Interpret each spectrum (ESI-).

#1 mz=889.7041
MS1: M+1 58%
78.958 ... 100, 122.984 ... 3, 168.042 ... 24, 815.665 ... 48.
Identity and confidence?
Composition C49H98N2O9P-; not identified further. RT 455 s. Energy setting: 40.

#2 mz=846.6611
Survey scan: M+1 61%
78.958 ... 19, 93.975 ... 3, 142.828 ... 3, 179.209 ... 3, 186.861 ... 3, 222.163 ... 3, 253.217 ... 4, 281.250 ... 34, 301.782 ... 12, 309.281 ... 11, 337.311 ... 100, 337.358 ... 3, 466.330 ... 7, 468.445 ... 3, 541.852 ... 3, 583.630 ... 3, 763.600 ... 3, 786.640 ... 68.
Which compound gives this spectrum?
Tentatively the lipid PC O-38:1 (C46H92NO7P, [M+HCOO]-). RT 457 s. Energy setting: 40.

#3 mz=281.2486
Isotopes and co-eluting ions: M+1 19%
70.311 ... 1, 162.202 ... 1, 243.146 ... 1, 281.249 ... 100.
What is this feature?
Tentative composition C18H33O2-. A better scan would help confirm this. RT 463 s. Energy setting: 40.

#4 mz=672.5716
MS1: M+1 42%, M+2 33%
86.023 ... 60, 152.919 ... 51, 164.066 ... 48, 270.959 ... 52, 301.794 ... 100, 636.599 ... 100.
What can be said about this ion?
Likely inorganic or metal-containing ion. RT 462 s. Energy setting: 40.

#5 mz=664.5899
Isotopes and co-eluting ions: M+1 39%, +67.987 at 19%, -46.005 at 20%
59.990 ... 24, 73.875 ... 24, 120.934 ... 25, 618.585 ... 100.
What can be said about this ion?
Tentative composition C41H78NO5-. A better scan would help confirm this. RT 449 s. Energy setting: 40.

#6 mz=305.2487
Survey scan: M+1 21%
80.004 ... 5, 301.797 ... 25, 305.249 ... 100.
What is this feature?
Composition C20H33O2-; not identified further. May be an in-source fragment. RT 447 s. Energy setting: 40.

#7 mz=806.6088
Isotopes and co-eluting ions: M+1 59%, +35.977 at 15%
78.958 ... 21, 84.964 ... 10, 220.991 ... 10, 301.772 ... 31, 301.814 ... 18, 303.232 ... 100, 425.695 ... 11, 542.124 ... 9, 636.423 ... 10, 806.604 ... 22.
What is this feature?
Ion C47H85NO7P-, likely [M-H]- of C47H86NO7P; structure open. RT 463 s. Energy setting: 40.

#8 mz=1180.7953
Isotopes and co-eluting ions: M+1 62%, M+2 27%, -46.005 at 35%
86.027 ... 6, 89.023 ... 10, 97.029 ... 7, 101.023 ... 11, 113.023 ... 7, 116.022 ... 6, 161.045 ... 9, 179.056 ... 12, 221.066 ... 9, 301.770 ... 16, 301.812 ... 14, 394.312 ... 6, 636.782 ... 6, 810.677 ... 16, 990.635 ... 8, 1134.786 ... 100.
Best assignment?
Composition C61H114NO20-; not identified further. Likely class: Sphingolipids. A better scan would help confirm this. RT 456 s. Energy setting: 40.
Annotated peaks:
89.023 C3H5O3-
97.029 C5H5O2-
101.023 C4H5O3-
161.045 C6H9O5-
179.056 C6H11O6-
221.066 C8H13O7-
394.312 C27H40NO-
990.635 C51H92NO17-
1134.786 C60H112NO18-

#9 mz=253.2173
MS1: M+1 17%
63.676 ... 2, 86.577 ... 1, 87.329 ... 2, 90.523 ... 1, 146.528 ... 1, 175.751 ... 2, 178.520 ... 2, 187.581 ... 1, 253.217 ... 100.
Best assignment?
Tentative composition C16H29O2-. A better scan would help confirm this. RT 459 s. Energy setting: 40.

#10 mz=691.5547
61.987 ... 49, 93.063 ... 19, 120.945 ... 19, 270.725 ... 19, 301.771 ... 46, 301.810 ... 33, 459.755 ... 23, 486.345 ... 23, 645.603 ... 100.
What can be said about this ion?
Likely inorganic or metal-containing ion. The spectrum may be mixed. RT 457 s. Energy setting: 40.

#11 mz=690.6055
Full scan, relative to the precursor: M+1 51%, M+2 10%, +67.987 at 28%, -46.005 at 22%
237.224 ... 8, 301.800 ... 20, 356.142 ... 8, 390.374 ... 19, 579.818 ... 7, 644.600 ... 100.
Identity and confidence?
Composition C43H80NO5-; not identified further. RT 449 s. Energy setting: 40.

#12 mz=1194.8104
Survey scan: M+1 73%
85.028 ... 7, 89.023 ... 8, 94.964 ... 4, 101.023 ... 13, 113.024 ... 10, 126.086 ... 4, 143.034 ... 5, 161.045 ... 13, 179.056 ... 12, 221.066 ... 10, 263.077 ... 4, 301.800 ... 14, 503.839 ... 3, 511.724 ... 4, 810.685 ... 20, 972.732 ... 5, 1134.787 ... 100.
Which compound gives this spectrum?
Ion C62H116NO20-, likely [M+CH3COO]- of C60H113NO18; structure open. Likely class: Sphingolipids. RT 458 s. Energy setting: 40.
Candidates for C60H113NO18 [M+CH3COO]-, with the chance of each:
0.15 CCCCCCCCCCCCCC=CC(O)C(COC1OC(CO)C(OC2OC(CO)C(OC3OC(CO)C(O)C(O)C3O)C(O)C2O)C(O)C1O)NC(=O)CCCCCCCCCCCCCCCCCCCCCCC
0.09 CCCCCCCCCCCCCC=CC(O)C(COC1OC(CO)C(O)C(OC2OC(CO)C(O)C(O)C2O)C1OC1OC(CO)C(O)C(O)C1O)NC(=O)CCCCCCCCCCCCCCCCCCCCCCC
0.08 CCCCCCCCCCCCCC=CC(O)C(COC1OC(COC2OC(CO)C(OC3OC(CO)C(O)C(O)C3O)C(O)C2O)C(O)C(O)C1O)NC(=O)CCCCCCCCCCCCCCCCCCCCCCC
0.06 iGb3Cer d18:1/24:0, CCCCCCCCCCCCCC=CC(O)C(COC1OC(CO)C(OC2OC(CO)C(O)C(OC3OC(CO)C(O)C(O)C3O)C2O)C(O)C1O)NC(=O)CCCCCCCCCCCCCCCCCCCCCCC
0.62 none of these
Annotated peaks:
89.023 C3H5O3-
101.023 C4H5O3-
113.024 C5H5O3-
143.034 C6H7O4-
161.045 C6H9O5-
179.056 C6H11O6-
221.066 C8H13O7-
972.732 C54H102NO13-
1134.787 C60H112NO18-

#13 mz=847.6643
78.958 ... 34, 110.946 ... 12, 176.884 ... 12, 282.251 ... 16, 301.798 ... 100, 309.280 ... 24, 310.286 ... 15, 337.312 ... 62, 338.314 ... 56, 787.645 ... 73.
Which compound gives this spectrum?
Tentative composition C47H93NO9P-. The selected precursor is its M+1 isotope peak. RT 453 s. Energy setting: 40.

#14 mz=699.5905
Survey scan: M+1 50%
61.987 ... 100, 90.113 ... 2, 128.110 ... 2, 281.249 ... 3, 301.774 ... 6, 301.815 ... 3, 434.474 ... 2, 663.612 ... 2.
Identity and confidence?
Likely inorganic or metal-containing ion. RT 460 s. Energy setting: 40.

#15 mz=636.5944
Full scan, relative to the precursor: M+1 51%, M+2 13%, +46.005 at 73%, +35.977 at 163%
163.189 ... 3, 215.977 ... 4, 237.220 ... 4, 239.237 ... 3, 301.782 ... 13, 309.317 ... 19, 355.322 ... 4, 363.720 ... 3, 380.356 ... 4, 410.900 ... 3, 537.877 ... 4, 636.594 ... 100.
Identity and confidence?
Tentative composition C40H78NO4-. RT 462 s. Energy setting: 40.

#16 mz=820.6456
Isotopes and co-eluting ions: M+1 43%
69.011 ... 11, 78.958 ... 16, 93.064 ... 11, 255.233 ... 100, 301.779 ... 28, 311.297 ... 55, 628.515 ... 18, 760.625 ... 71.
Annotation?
Tentative composition C45H91NO9P-. A better scan would help confirm this. RT 453 s. Energy setting: 40.

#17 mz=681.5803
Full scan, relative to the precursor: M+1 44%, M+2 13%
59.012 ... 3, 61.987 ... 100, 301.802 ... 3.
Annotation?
Likely inorganic or metal-containing ion. A better scan would help confirm this. RT 450 s. Energy setting: 40.

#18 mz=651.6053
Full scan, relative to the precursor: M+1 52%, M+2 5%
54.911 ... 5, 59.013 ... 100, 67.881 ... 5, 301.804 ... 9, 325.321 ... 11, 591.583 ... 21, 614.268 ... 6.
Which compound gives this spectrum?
Composition C40H79N2O4-; not identified further. A better scan would help confirm this. RT 455 s. Energy setting: 40.

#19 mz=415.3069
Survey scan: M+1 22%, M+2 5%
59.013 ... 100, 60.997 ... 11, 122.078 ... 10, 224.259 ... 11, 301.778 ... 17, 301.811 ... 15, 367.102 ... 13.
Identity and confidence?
Tentative composition C23H43O6-. A better scan would help confirm this. RT 453 s. Energy setting: 40.

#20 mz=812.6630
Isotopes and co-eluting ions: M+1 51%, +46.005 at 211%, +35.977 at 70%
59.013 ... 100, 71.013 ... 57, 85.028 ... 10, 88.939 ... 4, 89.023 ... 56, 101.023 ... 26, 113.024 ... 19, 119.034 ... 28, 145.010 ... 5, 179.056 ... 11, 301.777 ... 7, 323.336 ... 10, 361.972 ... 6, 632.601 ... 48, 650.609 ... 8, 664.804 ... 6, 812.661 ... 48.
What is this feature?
Composition C47H90NO9-; not identified further. This ion alone may not settle the call. RT 451 s. Energy setting: 40.

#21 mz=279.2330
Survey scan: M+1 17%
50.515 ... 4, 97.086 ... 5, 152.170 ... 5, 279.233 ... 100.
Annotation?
Tentative composition C18H31O2-. A better scan would help confirm this. RT 450 s. Energy setting: 40.

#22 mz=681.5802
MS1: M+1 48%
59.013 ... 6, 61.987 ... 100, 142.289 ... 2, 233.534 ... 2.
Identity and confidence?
Likely inorganic or metal-containing ion. A better scan would help confirm this. RT 459 s. Energy setting: 40.

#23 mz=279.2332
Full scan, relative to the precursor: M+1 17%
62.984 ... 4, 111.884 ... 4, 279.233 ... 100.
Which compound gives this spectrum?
Tentative composition C18H31O2-. A better scan would help confirm this. RT 458 s. Energy setting: 40.

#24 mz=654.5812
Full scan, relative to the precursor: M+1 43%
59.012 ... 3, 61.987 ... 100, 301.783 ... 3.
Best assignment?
Likely inorganic or metal-containing ion. A better scan would help confirm this. RT 458 s. Energy setting: 40.

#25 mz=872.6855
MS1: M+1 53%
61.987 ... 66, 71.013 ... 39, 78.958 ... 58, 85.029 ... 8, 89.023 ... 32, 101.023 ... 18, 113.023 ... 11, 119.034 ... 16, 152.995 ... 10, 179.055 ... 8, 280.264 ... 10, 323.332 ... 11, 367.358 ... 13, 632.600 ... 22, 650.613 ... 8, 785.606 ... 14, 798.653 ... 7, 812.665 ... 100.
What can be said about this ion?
Composition C49H94NO11-; not identified further. RT 451 s. Energy setting: 40.

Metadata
Species: Homo sapiens
Mass spectrometer: Thermo Q Exactive HF hybrid Orbitrap
Strain: A549
Time: 4 days
Treatment: mock infection (DMEM only)
Material: A549 cells
Dataset: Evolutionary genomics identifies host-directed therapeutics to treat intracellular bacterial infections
